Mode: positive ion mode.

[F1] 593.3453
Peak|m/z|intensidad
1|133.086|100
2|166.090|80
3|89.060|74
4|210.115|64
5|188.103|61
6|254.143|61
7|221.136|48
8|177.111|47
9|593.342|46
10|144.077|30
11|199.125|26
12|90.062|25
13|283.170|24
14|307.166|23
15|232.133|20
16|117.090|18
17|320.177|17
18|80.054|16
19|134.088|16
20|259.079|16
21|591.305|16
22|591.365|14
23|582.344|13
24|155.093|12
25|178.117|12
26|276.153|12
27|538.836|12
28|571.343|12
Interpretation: Best ion formula, uncertain: C32H45N6O5+. This ion alone may not settle the call. Retention 3.4 min.
Assigned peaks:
  117.090 C6H13O2+
  144.077 C5H10N3O2+
  155.093 C6H11N4O+
  188.103 C7H14N3O3+
  210.115 C14H14N2+•
  232.133 C14H18NO2+
  259.079 C7H11N6O5+
  283.170 C19H23O2+
  320.177 C22H24O2+•
  593.342 C32H45N6O5+ (precursor)

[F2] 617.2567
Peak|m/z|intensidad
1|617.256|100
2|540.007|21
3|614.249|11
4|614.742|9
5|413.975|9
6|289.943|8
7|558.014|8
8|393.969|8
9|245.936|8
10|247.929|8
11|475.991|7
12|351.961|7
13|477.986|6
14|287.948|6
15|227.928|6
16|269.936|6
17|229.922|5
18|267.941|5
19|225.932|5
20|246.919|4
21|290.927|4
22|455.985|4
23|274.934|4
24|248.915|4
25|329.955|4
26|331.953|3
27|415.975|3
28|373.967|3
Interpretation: Best ion formula, uncertain: C30H42NaO12+. This scan alone may not settle the call. Retention 3.5 min.

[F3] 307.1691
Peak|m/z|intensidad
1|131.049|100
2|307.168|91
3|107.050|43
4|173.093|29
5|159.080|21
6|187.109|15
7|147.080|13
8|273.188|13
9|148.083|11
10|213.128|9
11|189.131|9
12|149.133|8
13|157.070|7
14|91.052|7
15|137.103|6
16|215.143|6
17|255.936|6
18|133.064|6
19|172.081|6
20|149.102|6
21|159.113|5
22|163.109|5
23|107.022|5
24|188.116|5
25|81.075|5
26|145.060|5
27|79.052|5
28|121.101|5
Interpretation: Best ion formula, uncertain: C21H23O2+. Retention 3.5 min.
Assigned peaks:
  121.101 C9H13+
  131.049 C9H7O+
  133.064 C9H9O+
  147.080 C10H11O+
  149.133 C11H17+
  159.080 C11H11O+
  213.128 C15H17O+
  215.143 C15H19O+
  307.168 C21H23O2+ (precursor)

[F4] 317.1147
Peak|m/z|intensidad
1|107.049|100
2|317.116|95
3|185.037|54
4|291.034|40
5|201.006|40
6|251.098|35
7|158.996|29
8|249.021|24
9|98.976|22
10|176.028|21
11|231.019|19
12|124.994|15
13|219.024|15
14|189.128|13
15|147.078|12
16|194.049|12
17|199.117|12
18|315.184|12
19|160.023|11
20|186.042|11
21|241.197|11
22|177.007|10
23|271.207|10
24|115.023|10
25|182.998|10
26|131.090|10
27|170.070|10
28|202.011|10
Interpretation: The ion is C19H18NaO3+. This ion alone may not settle the call. Some main peaks are unassigned, so the spectrum may be mixed. Retention 3.5 min.

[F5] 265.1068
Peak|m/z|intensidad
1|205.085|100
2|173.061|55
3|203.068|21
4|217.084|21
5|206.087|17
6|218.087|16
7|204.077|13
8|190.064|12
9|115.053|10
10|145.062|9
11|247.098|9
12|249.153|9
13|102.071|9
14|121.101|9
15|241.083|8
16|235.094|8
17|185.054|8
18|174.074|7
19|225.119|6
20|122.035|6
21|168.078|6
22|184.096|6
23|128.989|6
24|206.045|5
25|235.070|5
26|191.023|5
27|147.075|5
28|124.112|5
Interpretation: The ion is C14H17O5+. Retention 3.5 min.

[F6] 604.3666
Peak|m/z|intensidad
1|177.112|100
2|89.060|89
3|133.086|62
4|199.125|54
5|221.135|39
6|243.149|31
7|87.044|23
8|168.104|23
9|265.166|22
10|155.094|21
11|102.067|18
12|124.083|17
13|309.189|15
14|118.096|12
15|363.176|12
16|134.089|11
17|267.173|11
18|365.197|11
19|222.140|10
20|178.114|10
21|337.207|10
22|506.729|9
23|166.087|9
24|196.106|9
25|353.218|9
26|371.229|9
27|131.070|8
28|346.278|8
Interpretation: Best ion formula, uncertain: C30H54NO11+. This scan alone may not settle the call. Retention 3.5 min.
Assigned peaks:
  87.044 C4H7O2+
  89.060 C4H9O2+
  131.070 C6H11O3+
  133.086 C6H13O3+
  177.112 C8H17O4+
  267.173 C19H23O+
  353.218 C16H33O8+
  371.229 C16H35O9+

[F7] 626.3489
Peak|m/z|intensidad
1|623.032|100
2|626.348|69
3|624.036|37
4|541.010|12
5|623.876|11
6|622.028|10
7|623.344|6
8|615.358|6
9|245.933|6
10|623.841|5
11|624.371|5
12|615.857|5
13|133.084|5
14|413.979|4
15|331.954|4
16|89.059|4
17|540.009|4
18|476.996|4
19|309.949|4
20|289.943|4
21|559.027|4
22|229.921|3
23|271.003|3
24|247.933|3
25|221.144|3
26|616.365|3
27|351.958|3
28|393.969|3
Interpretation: Best ion formula, uncertain: C30H53NNaO11+. This ion alone may not settle the call. Some main peaks are unassigned, so the spectrum may be mixed. Retention 3.5 min.

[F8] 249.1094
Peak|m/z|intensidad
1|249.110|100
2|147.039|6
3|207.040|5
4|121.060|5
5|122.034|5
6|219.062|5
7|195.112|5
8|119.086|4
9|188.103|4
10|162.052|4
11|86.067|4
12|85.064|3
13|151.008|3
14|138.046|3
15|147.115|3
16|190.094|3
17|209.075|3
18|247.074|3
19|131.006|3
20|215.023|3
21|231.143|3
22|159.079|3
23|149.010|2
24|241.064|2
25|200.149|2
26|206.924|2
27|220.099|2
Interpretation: Best ion formula, uncertain: C12H18NaO4+. This scan alone may not settle the call. Retention 3.5 min.

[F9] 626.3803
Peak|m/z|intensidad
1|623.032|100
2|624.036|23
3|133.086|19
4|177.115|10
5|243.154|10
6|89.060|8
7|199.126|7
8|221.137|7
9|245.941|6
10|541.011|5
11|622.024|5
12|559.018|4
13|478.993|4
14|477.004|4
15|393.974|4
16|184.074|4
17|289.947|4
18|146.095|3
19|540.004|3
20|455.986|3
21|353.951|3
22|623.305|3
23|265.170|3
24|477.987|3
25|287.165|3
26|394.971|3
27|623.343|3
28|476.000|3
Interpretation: By mass alone: 133.086 C6H13O3+, 89.060 C4H9O2+. Retention 3.5 min.

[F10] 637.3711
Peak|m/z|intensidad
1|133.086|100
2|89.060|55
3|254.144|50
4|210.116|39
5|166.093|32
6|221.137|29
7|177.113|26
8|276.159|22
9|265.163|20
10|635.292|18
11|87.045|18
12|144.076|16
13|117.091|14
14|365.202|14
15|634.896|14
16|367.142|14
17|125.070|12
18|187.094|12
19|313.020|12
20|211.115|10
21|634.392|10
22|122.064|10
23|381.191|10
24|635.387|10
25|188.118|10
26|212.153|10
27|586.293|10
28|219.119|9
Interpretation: By mass alone: 144.076 C5H10N3O2+, 133.086 C6H13O3+, 117.091 C6H13O2+, 89.060 C4H9O2+. Retention 3.5 min.

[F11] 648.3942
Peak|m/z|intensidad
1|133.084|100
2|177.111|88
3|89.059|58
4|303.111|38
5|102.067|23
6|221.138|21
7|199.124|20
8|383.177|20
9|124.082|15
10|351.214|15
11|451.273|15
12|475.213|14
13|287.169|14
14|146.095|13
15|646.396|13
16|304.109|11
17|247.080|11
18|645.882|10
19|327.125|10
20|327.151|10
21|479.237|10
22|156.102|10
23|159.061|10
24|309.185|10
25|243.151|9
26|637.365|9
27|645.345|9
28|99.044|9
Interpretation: Best ion formula, uncertain: C32H58NO12+. This scan alone may not settle the call. Retention 3.5 min.

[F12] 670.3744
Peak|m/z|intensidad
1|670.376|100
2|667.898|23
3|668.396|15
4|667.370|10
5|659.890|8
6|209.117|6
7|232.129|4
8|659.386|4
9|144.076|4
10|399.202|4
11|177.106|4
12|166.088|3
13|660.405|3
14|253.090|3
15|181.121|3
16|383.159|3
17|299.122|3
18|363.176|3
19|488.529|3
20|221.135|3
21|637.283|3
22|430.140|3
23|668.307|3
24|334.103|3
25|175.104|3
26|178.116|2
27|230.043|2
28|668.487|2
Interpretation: Best ion formula, uncertain: C32H57NNaO12+. This ion alone may not settle the call. Retention 3.5 min.

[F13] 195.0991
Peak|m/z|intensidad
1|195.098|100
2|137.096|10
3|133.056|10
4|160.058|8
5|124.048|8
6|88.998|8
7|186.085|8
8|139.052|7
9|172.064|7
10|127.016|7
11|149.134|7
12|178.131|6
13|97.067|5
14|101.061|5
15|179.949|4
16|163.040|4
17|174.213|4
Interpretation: Best ion formula, uncertain: C9H16NaO3+. This scan alone may not settle the call. Retention 3.6 min.

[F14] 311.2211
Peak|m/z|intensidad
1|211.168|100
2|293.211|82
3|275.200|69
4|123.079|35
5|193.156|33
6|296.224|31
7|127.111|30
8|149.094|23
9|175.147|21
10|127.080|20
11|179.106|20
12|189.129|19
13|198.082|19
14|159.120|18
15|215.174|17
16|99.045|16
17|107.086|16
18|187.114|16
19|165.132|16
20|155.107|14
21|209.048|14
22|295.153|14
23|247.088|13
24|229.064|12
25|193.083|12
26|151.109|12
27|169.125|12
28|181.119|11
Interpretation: Best ion formula, uncertain: C18H31O4+. Retention 3.6 min.

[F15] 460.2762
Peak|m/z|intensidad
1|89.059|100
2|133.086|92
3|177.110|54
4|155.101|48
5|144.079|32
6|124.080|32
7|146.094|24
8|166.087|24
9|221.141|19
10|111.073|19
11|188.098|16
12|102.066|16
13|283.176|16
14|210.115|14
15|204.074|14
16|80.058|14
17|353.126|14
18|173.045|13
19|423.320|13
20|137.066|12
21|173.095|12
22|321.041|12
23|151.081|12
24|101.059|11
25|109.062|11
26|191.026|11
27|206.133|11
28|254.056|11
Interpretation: By mass alone: 166.087 C9H12NO2+, 133.086 C6H13O3+, 102.066 C3H8N3O+, 89.059 C4H9O2+. Retention 3.6 min.

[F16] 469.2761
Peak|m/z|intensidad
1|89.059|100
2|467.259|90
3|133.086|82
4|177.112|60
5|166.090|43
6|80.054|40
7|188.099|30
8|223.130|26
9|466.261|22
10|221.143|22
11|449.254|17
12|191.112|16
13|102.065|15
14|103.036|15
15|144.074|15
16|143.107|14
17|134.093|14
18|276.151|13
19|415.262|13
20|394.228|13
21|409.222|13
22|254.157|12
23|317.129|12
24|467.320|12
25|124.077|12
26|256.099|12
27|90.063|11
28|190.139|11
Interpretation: By mass alone: 143.107 C8H15O2+, 133.086 C6H13O3+, 89.059 C4H9O2+. Retention 3.6 min.

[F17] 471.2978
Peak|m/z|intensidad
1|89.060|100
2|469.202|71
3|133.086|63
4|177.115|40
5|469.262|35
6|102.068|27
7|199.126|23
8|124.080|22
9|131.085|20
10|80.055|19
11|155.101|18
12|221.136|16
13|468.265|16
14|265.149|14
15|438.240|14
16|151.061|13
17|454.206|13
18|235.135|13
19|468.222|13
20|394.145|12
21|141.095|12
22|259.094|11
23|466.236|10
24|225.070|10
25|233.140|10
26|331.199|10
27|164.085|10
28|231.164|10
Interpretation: By mass alone: 133.086 C6H13O3+, 131.085 C10H11+, 89.060 C4H9O2+. Retention 3.6 min.

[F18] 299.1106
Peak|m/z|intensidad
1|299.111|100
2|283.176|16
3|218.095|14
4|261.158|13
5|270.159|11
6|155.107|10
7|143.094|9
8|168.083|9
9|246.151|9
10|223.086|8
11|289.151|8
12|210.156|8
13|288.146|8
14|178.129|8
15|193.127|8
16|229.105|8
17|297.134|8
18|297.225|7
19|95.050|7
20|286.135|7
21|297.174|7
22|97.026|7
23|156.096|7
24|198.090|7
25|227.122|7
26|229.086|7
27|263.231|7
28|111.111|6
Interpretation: Best ion formula, uncertain: C12H20NaO7+. This scan alone may not settle the call. Retention 3.6 min.

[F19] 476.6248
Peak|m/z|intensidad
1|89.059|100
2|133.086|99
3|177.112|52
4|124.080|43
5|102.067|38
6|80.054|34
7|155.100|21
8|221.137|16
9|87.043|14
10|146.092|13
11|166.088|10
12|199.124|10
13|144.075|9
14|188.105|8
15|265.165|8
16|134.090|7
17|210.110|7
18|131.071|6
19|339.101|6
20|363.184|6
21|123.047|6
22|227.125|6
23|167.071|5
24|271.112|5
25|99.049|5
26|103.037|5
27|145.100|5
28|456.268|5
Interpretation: By mass alone: 167.071 C9H11O3+, 146.092 C5H12N3O2+, 133.086 C6H13O3+, 89.059 C4H9O2+. Retention 3.6 min.
